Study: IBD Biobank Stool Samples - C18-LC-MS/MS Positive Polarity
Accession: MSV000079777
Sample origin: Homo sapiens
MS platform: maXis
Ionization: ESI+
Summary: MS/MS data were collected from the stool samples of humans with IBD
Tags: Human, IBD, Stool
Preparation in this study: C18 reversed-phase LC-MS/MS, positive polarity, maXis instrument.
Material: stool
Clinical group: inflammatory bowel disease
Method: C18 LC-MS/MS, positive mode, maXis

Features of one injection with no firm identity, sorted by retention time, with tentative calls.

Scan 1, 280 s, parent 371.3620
1. ion 119.0182: 0.08
2. ion 120.9801: 0.09
3. ion 147.1135: 0.07
4. ion 185.1293: 0.11
5. ion 227.1804: 0.07
6. ion 229.9204: 0.07
7. ion 336.3240: 1.00 (C22H42NO+)
8. ion 337.3307: 0.25
9. ion 338.3337: 0.07
10. ion 353.3503: 0.44 (C22H45N2O+)
11. ion 354.3431: 0.17
12. ion 355.2580: 0.15
13. ion 355.9482: 0.07
14. ion 371.3655: 0.08 (precursor)
Call: Tentative composition C22H47N2O2+.

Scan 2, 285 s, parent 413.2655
1. ion 104.0606: 0.05
2. ion 105.0698: 0.04 (C8H9+)
3. ion 107.0880: 0.08
4. ion 114.9911: 0.04
5. ion 117.0715: 0.06
6. ion 119.0855: 1.00 (C9H11+)
7. ion 120.0866: 0.06
8. ion 133.0640: 0.06 (C9H9O+)
9. ion 135.0793: 0.09 (C9H11O+)
10. ion 147.1137: 0.08
11. ion 323.2823: 0.04
12. ion 338.2517: 0.05
13. ion 411.3601: 0.06
14. ion 413.2641: 0.63 (precursor)
Call: Tentative composition C24H38NaO4+.

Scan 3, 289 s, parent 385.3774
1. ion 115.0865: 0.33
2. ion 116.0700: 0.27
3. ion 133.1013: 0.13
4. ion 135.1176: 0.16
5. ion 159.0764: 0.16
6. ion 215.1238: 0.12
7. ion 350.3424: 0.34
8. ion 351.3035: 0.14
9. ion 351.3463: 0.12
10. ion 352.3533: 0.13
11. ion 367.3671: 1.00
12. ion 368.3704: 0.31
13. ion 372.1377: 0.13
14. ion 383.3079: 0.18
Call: Tentative composition C23H49N2O2+.

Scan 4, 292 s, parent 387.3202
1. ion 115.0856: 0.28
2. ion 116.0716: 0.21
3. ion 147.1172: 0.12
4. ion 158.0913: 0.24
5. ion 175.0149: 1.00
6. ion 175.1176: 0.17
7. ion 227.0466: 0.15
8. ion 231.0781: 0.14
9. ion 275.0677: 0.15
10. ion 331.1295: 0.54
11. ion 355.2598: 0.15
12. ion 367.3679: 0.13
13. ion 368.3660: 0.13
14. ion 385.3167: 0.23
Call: Tentative composition C21H43N2O4+. This spectrum alone may not be enough to confirm it. Some main peaks are unassigned, so the spectrum may be mixed.

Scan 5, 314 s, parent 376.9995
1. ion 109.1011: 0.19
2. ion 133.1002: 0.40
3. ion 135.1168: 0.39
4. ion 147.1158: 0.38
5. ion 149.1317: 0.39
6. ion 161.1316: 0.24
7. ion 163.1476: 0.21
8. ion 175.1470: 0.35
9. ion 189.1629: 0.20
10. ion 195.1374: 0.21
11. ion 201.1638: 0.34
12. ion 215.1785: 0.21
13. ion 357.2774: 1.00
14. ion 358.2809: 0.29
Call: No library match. No formula scored well. Fragments with one fitting formula: 163.1476 C12H19+, 161.1316 C12H17+, 149.1317 C11H17+, 147.1158 C11H15+, 135.1168 C10H15+, 133.1002 C10H13+, 109.1011 C8H13+.

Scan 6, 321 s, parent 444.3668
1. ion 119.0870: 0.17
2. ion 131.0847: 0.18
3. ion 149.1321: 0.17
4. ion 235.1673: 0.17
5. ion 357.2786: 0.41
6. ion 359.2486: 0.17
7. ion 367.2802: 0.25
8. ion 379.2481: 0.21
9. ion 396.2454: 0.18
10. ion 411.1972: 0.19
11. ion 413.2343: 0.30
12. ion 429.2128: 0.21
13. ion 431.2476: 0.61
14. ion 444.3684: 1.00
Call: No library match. No formula scored well. Fragments with one fitting formula: 149.1321 C11H17+, 131.0847 C10H11+.

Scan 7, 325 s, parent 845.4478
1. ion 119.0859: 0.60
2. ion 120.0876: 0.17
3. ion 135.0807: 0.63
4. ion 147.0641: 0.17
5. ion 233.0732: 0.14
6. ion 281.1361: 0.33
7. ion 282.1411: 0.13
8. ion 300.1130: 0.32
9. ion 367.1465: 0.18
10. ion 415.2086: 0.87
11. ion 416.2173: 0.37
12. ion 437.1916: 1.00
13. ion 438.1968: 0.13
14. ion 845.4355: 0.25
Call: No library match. No formula scored well. Fragments with one fitting formula: 135.0807 C9H11O+, 119.0859 C9H11+.

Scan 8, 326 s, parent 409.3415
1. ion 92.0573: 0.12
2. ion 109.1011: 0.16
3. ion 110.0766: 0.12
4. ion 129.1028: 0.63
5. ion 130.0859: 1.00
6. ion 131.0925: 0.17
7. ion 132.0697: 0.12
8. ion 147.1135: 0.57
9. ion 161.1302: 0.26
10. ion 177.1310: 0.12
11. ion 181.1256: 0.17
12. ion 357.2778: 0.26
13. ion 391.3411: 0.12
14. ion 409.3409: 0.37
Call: Probably FA 18:2 amide of lysine, C24H44N2O3, as [M+H]+.

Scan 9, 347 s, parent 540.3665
1. ion 120.0810: 0.69 (C8H10N+)
2. ion 159.1156: 0.15 (C12H15+)
3. ion 166.0856: 1.00 (C9H12NO2+)
4. ion 167.0880: 0.12
5. ion 175.1481: 0.13 (C13H19+)
6. ion 201.1644: 0.15
7. ion 248.1290: 0.10
8. ion 302.1804: 0.11
9. ion 321.2580: 0.31 (C24H33+)
10. ion 339.2669: 0.24 (C24H35O+)
11. ion 340.2704: 0.13
12. ion 342.2034: 0.13
13. ion 504.3459: 0.36 (C33H46NO3+)
14. ion 506.3546: 0.12
Call: [M+H]+ of C33H49NO5; best candidate, uncertain: Phe-DCA, CC(CCC(=O)NC(Cc1ccccc1)C(=O)O)C1CCC2C3CCC4CC(O)CCC4(C)C3CC(O)C12C.
Possible structures for C33H49NO5 [M+H]+ (probability): Phe-DCA, CC(CCC(=O)NC(Cc1ccccc1)C(=O)O)C1CCC2C3CCC4CC(O)CCC4(C)C3CC(O)C12C, p=67%; Phenylalanine conjugated chenodeoxycholic acid, CC(CCC(=O)NC(Cc1ccccc1)C(=O)O)C1CCC2C3C(O)CC4CC(O)CCC4(C)C3CCC12C, p=4%; other, p=29%

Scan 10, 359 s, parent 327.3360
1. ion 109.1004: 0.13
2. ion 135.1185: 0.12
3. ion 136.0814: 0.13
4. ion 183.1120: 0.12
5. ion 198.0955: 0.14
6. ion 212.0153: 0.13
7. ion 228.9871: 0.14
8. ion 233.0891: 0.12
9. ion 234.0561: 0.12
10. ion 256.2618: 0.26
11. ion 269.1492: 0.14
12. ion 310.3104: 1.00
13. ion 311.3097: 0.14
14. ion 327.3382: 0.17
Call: Likely formula C20H42N2O ([M+H]+, ion C20H43N2O+). Some main peaks are unassigned, so the spectrum may be mixed.

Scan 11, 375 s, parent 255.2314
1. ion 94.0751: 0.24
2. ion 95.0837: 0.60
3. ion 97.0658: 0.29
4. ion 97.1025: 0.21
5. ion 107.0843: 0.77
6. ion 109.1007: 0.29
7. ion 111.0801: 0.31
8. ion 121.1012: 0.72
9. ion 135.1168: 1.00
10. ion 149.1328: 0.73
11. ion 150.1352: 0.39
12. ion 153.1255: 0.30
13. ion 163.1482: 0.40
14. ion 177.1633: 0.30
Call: Tentative composition C16H31O2+. This spectrum alone may not be enough to confirm it. Some main peaks are unassigned, so the spectrum may be mixed.

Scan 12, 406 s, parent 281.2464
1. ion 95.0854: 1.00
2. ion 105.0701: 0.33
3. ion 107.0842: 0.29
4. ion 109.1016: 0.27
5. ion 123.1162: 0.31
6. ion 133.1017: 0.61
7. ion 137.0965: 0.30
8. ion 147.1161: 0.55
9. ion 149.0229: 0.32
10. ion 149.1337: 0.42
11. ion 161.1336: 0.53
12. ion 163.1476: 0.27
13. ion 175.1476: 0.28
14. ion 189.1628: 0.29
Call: Ion formula C18H33O2+; adduct and structure open.

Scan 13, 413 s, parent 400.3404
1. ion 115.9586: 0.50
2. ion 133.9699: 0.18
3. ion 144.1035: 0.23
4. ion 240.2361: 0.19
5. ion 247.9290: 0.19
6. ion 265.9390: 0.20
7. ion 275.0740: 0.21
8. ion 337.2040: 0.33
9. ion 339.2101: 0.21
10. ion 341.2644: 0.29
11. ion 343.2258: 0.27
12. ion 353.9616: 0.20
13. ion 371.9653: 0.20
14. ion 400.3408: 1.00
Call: Tentative composition C23H46NO4+. Some main peaks are unassigned, so the spectrum may be mixed.

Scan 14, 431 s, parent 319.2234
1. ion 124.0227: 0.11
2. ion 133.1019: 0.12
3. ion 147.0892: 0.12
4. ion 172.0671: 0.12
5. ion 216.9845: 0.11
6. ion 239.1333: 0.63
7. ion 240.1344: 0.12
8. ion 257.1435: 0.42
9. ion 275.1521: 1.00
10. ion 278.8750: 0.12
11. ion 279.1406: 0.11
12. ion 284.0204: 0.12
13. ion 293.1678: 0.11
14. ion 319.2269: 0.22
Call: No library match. No formula scored well.

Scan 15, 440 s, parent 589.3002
1. ion 180.1017: 0.32 (C10H14NO2+)
2. ion 291.2322: 0.06 (C19H31O2+)
3. ion 297.1204: 0.08
4. ion 299.1388: 1.00 (C17H19N2O3+)
5. ion 300.1410: 0.16
6. ion 301.1445: 0.16
7. ion 303.1704: 0.37 (C17H23N2O3+)
8. ion 304.1787: 0.06 (C20H22N3+)
9. ion 308.2297: 0.05
10. ion 319.2187: 0.06
11. ion 369.1645: 0.05
12. ion 464.2198: 0.16 (C31H30NO3+)
13. ion 465.2179: 0.06 (C30H29N2O3+)
14. ion 586.0409: 0.07
Call: Tentative composition C33H41N4O6+.
Possible structures for C33H40N4O6 [M+H]+ (probability): C=CC1=C(C)C(Cc2[nH]c(Cc3[nH]c(CC4=C(CC)C(C)C(=O)N4)c(C)c3CCC(=O)O)c(CCC(=O)O)c2C)=NC1=O, p=9%; C=CC1=C(C)C(Cc2[nH]c(Cc3[nH]c(CC4=NC(=O)C(C)C4CC)c(C)c3CCC(=O)O)c(CCC(=O)O)c2C)=NC1=O, p=7%; C=CC1=C(C)C(Cc2[nH]c(Cc3[nH]c(C=C4NC(=O)C(C)C4CC)c(C)c3CCC(=O)O)c(CCC(=O)O)c2C)=NC1=O, p=4%; other, p=80%

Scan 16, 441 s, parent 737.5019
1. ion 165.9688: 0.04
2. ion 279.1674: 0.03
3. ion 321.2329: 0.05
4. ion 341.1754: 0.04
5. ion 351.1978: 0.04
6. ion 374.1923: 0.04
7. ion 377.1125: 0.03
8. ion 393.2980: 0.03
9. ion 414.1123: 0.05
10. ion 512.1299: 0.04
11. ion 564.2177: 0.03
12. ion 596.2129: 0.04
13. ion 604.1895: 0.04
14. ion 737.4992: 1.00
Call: Tentative composition C36H74NaO13+. Another ion of the same compound would help confirm this.

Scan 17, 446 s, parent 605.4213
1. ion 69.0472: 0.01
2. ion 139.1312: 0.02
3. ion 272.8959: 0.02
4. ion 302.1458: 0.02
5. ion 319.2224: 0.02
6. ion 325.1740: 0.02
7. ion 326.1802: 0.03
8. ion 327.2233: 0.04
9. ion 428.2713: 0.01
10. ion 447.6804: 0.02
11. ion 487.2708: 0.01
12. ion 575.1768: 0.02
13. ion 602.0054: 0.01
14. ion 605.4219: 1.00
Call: Tentative composition C30H62NaO10+. Another ion of the same compound would help confirm this.

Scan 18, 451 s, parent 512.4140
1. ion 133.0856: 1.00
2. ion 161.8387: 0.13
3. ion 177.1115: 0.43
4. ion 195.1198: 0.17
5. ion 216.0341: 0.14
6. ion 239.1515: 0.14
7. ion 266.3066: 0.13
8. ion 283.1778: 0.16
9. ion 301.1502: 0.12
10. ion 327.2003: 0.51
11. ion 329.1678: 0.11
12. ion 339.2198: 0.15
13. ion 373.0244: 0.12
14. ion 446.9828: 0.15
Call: Tentatively Dodecylheptaglycol, CCCCCCCCCCCCOCCOCCOCCOCCOCCOCCOCCO or a related isomer (C26H54O8, [M+NH4]+).

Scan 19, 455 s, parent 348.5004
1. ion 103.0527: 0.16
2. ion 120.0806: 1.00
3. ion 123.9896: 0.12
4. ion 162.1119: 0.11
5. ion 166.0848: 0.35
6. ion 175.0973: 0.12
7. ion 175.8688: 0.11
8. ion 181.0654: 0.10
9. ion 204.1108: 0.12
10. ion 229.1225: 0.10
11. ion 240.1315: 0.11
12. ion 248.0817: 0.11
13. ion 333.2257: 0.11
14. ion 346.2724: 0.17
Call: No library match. No formula scored well. Fragments with one fitting formula: 120.0806 C8H10N+.

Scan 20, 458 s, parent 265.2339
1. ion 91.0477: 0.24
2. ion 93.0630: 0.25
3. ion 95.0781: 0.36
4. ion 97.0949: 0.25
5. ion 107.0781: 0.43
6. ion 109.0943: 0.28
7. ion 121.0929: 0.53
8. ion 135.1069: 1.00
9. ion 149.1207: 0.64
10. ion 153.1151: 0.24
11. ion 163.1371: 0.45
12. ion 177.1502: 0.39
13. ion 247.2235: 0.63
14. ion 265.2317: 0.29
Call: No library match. No formula scored well. Losses from the precursor: H2O to 247.2235.

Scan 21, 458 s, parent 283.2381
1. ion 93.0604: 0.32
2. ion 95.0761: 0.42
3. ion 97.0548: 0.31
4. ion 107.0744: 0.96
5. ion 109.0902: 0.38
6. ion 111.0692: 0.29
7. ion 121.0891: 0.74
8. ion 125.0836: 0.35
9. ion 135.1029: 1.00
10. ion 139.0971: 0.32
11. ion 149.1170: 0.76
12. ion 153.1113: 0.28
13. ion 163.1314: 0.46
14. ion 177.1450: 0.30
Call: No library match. No formula scored well.

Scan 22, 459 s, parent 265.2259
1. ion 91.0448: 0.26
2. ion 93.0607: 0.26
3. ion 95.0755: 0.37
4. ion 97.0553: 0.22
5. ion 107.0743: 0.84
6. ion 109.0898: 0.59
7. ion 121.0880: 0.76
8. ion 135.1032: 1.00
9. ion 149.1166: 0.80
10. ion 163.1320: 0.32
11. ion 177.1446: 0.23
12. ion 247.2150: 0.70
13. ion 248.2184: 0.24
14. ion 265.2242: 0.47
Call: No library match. No formula scored well. Losses from the precursor: H2O to 247.2150.

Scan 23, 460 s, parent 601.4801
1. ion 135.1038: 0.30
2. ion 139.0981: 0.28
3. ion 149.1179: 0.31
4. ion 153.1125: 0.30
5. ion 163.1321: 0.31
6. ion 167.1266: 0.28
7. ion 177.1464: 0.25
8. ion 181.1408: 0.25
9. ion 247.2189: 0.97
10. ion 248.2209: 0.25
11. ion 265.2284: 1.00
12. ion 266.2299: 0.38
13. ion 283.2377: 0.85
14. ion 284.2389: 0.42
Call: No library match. No formula scored well. Fragments with one fitting formula: 163.1321 C8H19O3+, 153.1125 C7H13N4+.

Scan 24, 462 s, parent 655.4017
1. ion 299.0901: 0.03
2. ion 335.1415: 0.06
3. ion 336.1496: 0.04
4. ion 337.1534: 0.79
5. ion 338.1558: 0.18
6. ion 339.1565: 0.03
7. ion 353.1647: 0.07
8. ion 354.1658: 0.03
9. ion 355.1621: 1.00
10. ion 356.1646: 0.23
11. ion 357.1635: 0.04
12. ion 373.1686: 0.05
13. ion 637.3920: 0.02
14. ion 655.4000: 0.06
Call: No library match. No formula scored well.

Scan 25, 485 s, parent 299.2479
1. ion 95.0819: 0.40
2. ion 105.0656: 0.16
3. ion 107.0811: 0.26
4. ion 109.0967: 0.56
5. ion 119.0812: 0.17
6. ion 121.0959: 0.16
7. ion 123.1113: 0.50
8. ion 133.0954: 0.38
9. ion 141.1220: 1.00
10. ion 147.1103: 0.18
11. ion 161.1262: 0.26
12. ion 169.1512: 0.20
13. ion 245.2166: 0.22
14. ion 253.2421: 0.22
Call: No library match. No formula scored well. Losses from the precursor: CH2O2 to 253.2421, 3 H2O to 245.2166.

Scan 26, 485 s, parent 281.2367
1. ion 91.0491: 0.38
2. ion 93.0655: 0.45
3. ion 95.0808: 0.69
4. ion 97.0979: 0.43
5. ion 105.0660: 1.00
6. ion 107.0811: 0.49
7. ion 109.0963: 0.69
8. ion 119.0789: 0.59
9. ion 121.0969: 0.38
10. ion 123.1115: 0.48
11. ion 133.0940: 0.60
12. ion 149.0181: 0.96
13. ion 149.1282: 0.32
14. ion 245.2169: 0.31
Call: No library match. No formula scored well.

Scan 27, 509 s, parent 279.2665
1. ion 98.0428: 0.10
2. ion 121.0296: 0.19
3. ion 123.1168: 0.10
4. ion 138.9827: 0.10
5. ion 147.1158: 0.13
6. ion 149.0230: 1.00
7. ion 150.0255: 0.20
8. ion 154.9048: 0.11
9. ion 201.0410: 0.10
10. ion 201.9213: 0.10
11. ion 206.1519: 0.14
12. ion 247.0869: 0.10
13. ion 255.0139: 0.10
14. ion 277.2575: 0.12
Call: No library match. No formula scored well. Fragments with one fitting formula: 123.1168 C9H15+.

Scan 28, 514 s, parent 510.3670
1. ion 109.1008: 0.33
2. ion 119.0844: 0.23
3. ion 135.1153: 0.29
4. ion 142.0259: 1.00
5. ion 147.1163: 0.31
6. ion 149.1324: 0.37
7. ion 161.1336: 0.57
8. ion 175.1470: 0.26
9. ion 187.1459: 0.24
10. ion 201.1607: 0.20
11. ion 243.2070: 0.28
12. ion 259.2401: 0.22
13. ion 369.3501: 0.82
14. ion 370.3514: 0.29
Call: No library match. No formula scored well. Fragments with one fitting formula: 149.1324 C11H17+, 147.1163 C11H15+, 109.1008 C8H13+.

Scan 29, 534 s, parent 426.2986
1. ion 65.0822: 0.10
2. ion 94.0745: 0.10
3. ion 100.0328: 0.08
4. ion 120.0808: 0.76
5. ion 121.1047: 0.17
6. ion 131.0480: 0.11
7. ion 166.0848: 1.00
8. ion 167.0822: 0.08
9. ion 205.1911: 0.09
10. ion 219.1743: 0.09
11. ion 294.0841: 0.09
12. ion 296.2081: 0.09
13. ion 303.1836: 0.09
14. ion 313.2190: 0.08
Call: Ion formula C27H40NO3+; adduct and structure open.
